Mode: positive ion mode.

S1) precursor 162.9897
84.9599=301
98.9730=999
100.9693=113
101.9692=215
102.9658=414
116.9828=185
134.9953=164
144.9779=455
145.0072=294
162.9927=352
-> Reads as inorganic or metal-containing ion. Estimated probability 0.80. RT = 1.7 min

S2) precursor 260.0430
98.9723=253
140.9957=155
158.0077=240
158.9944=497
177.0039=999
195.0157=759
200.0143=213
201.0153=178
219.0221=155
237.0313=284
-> Probably not a sample metabolite as such: calcium adduct ion, CaC8H14NO6+. This scan alone may not settle the call. Estimated probability 0.93. RT = 1.9 min

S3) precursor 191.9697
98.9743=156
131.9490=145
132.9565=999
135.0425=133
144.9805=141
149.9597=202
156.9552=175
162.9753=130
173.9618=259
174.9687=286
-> Neutral losses: C2H2O to 149.9597, C2H4O2 to 131.9490. RT = 1.5 min

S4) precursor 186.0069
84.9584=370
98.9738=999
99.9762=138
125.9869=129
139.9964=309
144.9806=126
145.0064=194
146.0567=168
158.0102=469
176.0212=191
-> Probably not a sample metabolite as such: calcium adduct ion, CaC6H7N2ONa+. Estimated probability 0.91. RT = 2.7 min

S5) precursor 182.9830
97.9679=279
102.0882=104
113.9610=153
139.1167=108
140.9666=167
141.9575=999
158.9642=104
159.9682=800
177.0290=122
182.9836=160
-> Reads as inorganic or metal-containing ion. Estimated probability 0.80. RT = 3.0 min

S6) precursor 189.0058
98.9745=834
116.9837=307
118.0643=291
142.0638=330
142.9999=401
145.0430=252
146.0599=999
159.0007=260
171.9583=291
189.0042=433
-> Neutral losses: CH2O2 to 142.9999. RT = 2.8 min

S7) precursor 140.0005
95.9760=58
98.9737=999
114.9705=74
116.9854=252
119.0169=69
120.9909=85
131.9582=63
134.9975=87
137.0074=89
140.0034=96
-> Reads as inorganic or metal-containing ion. Estimated probability 0.80. RT = 2.7 min

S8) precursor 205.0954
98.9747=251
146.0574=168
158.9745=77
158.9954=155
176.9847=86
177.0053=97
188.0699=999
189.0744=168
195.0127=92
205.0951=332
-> Likely Tryptophan, NC(Cc1c[nH]c2ccccc12)C(=O)O (C11H12N2O2, [M+H]+). This scan alone may not settle the call. Estimated probability 0.76. RT = 2.8 min.
Chance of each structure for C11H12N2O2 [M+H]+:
- Tryptophan, NC(Cc1c[nH]c2ccccc12)C(=O)O, p=76%
- none of these, p=24%
Fragment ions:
- 205.0951 = C11H13N2O2+ (precursor)
- 188.0699 = C11H10NO2+ (NH3 lost)

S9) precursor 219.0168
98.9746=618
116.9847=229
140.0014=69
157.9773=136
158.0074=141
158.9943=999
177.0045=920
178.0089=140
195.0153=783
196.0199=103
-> Reads as metal adduct ion. Estimated probability 0.79. RT = 1.7 min

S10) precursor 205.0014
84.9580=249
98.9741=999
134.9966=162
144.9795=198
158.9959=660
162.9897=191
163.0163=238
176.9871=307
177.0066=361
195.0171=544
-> Ion formula probably C6H6ClN2O4+. RT = 1.5 min

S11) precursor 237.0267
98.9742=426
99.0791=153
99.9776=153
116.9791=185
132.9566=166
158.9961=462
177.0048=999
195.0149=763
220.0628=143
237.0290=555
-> Ranked ion formulas (unconfirmed): C6H10N2O6P+ (49% of fragment height). If right, neutral C6H9N2O6P, [M+H]+. If C6H10N2O6P+: fragments: 195.0149 C4H8N2O5P+, 177.0048 C4H6N2O4P+, 158.9961 C4H4N2O3P+. Neutral losses: C2H2O to 195.0149, C2H4O2 to 177.0048. RT = 2.1 min

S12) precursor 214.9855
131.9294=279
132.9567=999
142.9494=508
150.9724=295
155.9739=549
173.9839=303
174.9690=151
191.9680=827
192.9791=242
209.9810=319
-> Reads as inorganic or metal-containing ion. Estimated probability 0.80. RT = 3.2 min

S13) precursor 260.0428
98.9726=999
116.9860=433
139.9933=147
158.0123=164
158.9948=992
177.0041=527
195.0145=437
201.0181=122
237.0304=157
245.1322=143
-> Probably not a sample metabolite as such: calcium adduct ion, CaC8H14NO6+. Estimated probability 0.95. RT = 2.5 min

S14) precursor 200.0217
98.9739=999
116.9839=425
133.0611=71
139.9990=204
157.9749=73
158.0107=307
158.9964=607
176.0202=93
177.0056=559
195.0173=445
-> Probably not a sample metabolite as such: calcium adduct ion, CaC6H10NO4+. Estimated probability 0.97. RT = 2.2 min

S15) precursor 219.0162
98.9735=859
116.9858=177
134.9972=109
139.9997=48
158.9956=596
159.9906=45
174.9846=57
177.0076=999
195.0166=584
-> Reads as metal adduct ion. Estimated probability 0.79. RT = 2.8 min

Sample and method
Organism or sample type: Mus musculus
MS platform: Bruker impact HD (Q-TOF)
Study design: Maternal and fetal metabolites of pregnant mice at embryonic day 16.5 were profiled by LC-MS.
Run details: time: embryonic day 16.5
Data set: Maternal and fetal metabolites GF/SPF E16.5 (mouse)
